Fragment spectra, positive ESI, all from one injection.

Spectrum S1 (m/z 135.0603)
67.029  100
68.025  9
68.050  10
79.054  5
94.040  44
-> No formula scored well. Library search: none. Retention 170 s.

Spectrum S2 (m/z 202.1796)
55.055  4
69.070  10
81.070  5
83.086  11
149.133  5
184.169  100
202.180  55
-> Losses from the precursor: H2O to 184.169. Fragment formulas: 184.169 C11H22NO+, 149.133 C11H17+, 83.086 C6H11+, 69.070 C5H9+. [M+H]+ of C11H23NO2; probably 11-aminoundecanoicacid, NCCCCCCCCCCC(=O)O or a near isomer. Likely class: Fatty Acyls. (p = 0.71). Retention 171 s.
Candidates for C11H23NO2 [M+H]+, with the chance of each: 11-aminoundecanoicacid, NCCCCCCCCCCC(=O)O, p=71%; 11-hydroxyundecanamide, NC(=O)CCCCCCCCCCO, p=5%; other, p=24%

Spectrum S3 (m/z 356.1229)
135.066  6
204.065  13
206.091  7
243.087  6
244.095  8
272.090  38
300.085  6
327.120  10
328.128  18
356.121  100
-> Losses from the precursor: CO to 328.128. By mass alone: 135.066 C6H7N4+. No formula scored well. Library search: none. Retention 172 s.

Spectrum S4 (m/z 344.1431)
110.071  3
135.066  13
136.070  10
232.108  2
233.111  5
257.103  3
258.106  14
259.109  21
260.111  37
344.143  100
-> By mass alone: 135.066 C6H7N4+, 110.071 C5H8N3+. No formula scored well. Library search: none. Retention 174 s.

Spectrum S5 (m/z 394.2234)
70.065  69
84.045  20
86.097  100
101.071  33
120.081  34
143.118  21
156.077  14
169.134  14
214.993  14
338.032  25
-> By mass alone: 143.118 C7H15N2O+, 120.081 C8H10N+, 101.071 C4H9N2O+, 86.097 C5H12N+, 70.065 C4H8N+. Ranked ion formulas (unconfirmed): C22H28N5O2+ (score 0.14, explains 78%). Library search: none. Retention 175 s.

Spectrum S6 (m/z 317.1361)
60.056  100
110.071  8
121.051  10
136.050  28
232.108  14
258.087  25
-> Ion formula probably C16H22NaO5+. Another ion of the same compound would help confirm this. (p = 0.59). Retention 176 s.

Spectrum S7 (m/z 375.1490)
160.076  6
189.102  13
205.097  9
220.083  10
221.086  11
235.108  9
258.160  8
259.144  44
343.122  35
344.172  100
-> Losses from the precursor: CH4O to 343.122. No formula scored well. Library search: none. Retention 176 s.

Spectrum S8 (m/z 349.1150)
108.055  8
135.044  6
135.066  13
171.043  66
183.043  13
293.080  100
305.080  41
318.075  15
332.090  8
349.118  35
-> By mass alone: 135.066 C6H7N4+, 108.055 C5H6N3+. No formula scored well. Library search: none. Retention 177 s.

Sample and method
Source given for the study: environmental samples
Instrument: Q Exactive
Method: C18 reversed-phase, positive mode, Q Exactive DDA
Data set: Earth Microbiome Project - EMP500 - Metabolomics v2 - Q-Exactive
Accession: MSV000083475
